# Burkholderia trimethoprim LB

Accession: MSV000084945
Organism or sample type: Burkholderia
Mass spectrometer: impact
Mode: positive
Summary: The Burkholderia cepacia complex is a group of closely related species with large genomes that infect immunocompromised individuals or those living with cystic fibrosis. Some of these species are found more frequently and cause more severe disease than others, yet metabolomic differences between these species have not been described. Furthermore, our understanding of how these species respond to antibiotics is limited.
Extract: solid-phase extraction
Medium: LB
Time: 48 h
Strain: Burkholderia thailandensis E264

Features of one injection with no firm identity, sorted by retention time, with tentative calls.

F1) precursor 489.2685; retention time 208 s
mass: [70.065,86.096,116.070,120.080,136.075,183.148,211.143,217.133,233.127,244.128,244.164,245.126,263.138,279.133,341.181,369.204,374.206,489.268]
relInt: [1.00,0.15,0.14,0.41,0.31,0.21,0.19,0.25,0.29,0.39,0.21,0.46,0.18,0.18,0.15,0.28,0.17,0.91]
ann: ["C4H8N+","C5H12N+","C5H10NO2+",null,"C8H10NO+",null,null,"C13H17N2O+","C13H17N2O2+","C10H18N3O4+","C11H22N3O3+",null,"C14H19N2O3+","C14H19N2O4+",null,null,"C20H28N3O4+ loss of C5H9NO2","precursor"]
ID: [M+H]+ of C25H36N4O6; a weak lead is CC(C)CC(N)C(=O)N1CCCC1C(=O)NC(Cc1ccc(O)cc1)C(=O)N1CCCC1C(=O)O or something close to it. (p = 0.51).
Chance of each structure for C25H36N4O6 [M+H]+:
- CC(C)CC(N)C(=O)N1CCCC1C(=O)NC(Cc1ccc(O)cc1)C(=O)N1CCCC1C(=O)O (0.37)
- CCC(C)C(N)C(=O)N1CCCC1C(=O)NC(Cc1ccc(O)cc1)C(=O)N1CCCC1C(=O)O (in silico) (0.05)
- other (0.58)

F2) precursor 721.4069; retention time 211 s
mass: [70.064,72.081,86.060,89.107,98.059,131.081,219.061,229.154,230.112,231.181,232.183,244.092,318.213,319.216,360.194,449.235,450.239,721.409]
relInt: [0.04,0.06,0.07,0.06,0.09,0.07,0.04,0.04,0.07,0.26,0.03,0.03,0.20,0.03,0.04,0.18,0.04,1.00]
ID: Ranked ion formulas (unconfirmed): C41H57N2O9+ (100% of fragment height). By mass alone: 89.107 C4H13N2+, 86.060 C4H8NO+, 72.081 C4H10N+, 70.064 C4H8N+.

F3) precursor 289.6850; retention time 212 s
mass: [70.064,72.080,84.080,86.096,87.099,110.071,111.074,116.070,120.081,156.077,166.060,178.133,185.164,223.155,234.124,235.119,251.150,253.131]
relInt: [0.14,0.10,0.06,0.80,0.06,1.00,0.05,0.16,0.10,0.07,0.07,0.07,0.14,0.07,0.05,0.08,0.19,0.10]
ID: By mass alone: 86.096 C5H12N+, 84.080 C5H10N+, 72.080 C4H10N+, 70.064 C4H8N+. Often a marker: 86.096 (leucine or isoleucine immonium); isomers are possible.

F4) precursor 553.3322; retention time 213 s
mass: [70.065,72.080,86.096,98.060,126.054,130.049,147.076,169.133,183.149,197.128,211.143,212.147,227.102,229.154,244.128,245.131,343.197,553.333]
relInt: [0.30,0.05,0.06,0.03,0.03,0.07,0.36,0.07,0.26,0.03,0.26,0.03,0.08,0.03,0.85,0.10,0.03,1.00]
ann: ["C4H8N+","C4H10N+","C5H12N+",null,null,"C5H8NO3+","C5H11N2O3+","C9H17N2O+",null,null,null,null,null,null,"C10H18N3O4+",null,null,"precursor"]
ID: [M+H]+ of C26H44N6O7; a weak lead is CC(C)CC(N)C(=O)N1CCCC1C(=O)NC(C(=O)N1CCCC1C(=O)NC(CCC(N)=O)C(=O)O)C(C)C or something close to it. (p = 0.54).
Chance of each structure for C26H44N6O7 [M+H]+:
- CC(C)CC(N)C(=O)N1CCCC1C(=O)NC(C(=O)N1CCCC1C(=O)NC(CCC(N)=O)C(=O)O)C(C)C (0.54)
- other (0.46)

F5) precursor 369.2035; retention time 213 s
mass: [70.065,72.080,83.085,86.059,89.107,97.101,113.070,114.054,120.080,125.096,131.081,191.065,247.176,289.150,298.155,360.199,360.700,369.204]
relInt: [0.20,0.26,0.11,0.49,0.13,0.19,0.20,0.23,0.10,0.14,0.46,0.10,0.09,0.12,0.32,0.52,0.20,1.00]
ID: By mass alone: 97.101 C7H13+, 89.107 C4H13N2+, 86.059 C4H8NO+, 83.085 C6H11+, 72.080 C4H10N+, 70.065 C4H8N+. Often a marker: 70.065 (proline immonium); isomers are possible.

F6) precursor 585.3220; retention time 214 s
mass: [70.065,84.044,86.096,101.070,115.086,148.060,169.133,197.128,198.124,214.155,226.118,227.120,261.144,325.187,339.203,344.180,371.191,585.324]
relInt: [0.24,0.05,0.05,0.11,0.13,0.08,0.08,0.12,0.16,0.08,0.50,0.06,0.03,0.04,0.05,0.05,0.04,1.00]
ann: ["C4H8N+","C4H6NO+","C5H12N+","C4H9N2O+","C5H11N2O+",null,"C9H17N2O+","C10H17N2O2+","C9H16N3O2+","C10H20N3O2+","C10H16N3O3+",null,null,null,null,null,null,"precursor"]
ID: [M+H]+ of C26H44N6O9; a weak lead is CC(C)CC(NC(=O)C(CCC(N)=O)NC(=O)C1CCCN1C(=O)C(N)C(C)C)C(=O)NC(CCC(=O)O)C(=O)O or something close to it. Likely class: Polypeptides. (p = 0.52).
Chance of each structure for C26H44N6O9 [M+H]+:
- CC(C)CC(NC(=O)C(CCC(N)=O)NC(=O)C1CCCN1C(=O)C(N)C(C)C)C(=O)NC(CCC(=O)O)C(=O)O (0.13)
- other (0.87)

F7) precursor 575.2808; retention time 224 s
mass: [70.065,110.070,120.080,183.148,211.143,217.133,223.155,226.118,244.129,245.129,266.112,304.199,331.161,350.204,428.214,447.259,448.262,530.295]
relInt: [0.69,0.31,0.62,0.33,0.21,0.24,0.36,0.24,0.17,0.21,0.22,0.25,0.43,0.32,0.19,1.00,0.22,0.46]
ann: ["C4H8N+","C5H8N3+",null,null,null,"C13H17N2O+",null,"C10H16N3O3+","C10H18N3O4+","C14H17N2O2+",null,null,null,null,null,null,null,null]
ID: C27H39N6O8+; most likely C27H38N6O8 as [M+H]+. No structure assigned. (p = 0.71).
Chance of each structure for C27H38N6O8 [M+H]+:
- NC(=O)CCC(NC(=O)C1CCCN1C(=O)C1CCCN1C(=O)C(N)Cc1ccccc1)C(=O)NC(CO)C(=O)O (0.48)
- other (0.52)

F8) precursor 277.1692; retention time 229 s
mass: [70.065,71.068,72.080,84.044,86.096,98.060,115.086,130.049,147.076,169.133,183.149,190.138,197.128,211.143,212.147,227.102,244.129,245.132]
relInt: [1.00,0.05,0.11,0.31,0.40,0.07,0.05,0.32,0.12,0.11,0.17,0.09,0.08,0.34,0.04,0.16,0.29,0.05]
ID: By mass alone: 115.086 C5H11N2O+, 86.096 C5H12N+, 72.080 C4H10N+, 70.065 C4H8N+. Often a marker: 86.096 (leucine or isoleucine immonium), 70.065 (proline immonium); isomers are possible.

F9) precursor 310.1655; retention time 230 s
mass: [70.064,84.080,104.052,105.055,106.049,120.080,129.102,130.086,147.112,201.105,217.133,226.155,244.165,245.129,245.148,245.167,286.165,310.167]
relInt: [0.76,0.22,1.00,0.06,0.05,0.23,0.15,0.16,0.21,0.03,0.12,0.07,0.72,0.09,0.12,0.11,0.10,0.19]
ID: Ion formula probably C16H24NO5+. May be an in-source fragment.

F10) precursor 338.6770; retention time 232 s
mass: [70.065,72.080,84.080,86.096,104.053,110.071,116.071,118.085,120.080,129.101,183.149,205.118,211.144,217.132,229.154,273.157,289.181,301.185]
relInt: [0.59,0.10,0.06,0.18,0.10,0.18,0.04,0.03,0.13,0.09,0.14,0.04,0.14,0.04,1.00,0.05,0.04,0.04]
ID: By mass alone: 86.096 C5H12N+, 84.080 C5H10N+, 72.080 C4H10N+, 70.065 C4H8N+. Often a marker: 86.096 (leucine or isoleucine immonium), 70.065 (proline immonium); isomers are possible.

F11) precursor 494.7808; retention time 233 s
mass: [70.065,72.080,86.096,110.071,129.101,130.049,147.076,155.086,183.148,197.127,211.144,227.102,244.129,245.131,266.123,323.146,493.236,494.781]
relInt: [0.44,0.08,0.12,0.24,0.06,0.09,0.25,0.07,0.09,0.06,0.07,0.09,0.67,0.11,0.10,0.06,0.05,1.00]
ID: By mass alone: 86.096 C5H12N+, 72.080 C4H10N+, 70.065 C4H8N+. Often a marker: 86.096 (leucine or isoleucine immonium), 70.065 (proline immonium); isomers are possible.

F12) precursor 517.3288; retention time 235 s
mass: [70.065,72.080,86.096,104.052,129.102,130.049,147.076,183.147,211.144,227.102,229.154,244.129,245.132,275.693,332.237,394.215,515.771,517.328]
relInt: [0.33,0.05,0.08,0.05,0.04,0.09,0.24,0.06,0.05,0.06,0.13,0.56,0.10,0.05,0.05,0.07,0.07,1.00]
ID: Ranked ion formulas (unconfirmed): C26H49N2O6S+ (91% of fragment height). By mass alone: 86.096 C5H12N+, 72.080 C4H10N+, 70.065 C4H8N+. Often a marker: 70.065 (proline immonium); isomers are possible.

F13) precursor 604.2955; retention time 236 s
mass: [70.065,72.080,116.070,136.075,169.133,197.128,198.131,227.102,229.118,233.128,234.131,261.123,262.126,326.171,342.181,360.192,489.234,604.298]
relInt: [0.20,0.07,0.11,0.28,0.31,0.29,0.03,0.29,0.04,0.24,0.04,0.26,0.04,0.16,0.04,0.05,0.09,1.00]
ann: ["C4H8N+","C4H10N+","C5H10NO2+","C8H10NO+","C9H17N2O+","C10H17N2O2+",null,"C10H15N2O4+","C10H17N2O4+","C13H17N2O2+",null,"C14H17N2O3+",null,null,"C19H24N3O3+",null,"C24H33N4O7+ loss of C5H9NO2","precursor"]
ID: Likely beta-casochemotide-1, CC(C)C(NC(=O)C1CCCN1C(=O)C(N)Cc1ccc(O)cc1)C(=O)NC(CCC(=O)O)C(=O)N1CCCC1C(=O)O or a close isomer (C29H41N5O9, [M+H]+). Likely class: Polypeptides. (p = 0.77).
Chance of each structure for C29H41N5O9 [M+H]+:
- beta-casochemotide-1, CC(C)C(NC(=O)C1CCCN1C(=O)C(N)Cc1ccc(O)cc1)C(=O)NC(CCC(=O)O)C(=O)N1CCCC1C(=O)O (0.77)
- other (0.23)

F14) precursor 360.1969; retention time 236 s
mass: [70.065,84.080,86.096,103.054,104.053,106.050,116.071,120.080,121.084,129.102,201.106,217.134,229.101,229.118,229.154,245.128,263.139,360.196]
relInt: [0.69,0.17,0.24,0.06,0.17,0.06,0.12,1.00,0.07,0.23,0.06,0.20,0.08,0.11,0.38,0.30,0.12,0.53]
ann: ["C4H8N+","C5H10N+","C5H12N+","C8H7+","C4H10NS+","C3H8NO3+","C5H10NO2+",null,null,"C6H13N2O+","C9H17N2OS+ loss of C7H13NO3","C13H17N2O+ loss of C3H13NO3S","C10H17N2O2S+ loss of C6H13NO2","C10H17N2O4+ loss of C6H13NS",null,"C14H17N2O2+ loss of C2H13NO2S","C14H19N2O3+ loss of C2H11NOS","precursor"]
ID: C16H30N3O4S+; most likely C16H29N3O4S as [M+H]+. No structure assigned. A better scan would help confirm this. (p = 0.83).
Chance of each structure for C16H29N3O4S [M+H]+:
- Met-Pro-Leu, CSCCC(N)C(=O)N1CCCC1C(=O)NC(CC(C)C)C(=O)O (0.16)
- Met-Pro-Ile, CCC(C)C(NC(=O)C1CCCN1C(=O)C(N)CCSC)C(=O)O (0.13)
- other (0.71)

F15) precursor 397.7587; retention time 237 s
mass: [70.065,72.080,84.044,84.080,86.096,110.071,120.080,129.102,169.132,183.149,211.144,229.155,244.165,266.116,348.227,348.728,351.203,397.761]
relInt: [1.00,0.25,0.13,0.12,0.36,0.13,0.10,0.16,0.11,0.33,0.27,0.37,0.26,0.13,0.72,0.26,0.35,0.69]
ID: By mass alone: 86.096 C5H12N+, 84.080 C5H10N+, 72.080 C4H10N+, 70.065 C4H8N+. Often a marker: 86.096 (leucine or isoleucine immonium), 70.065 (proline immonium); isomers are possible.
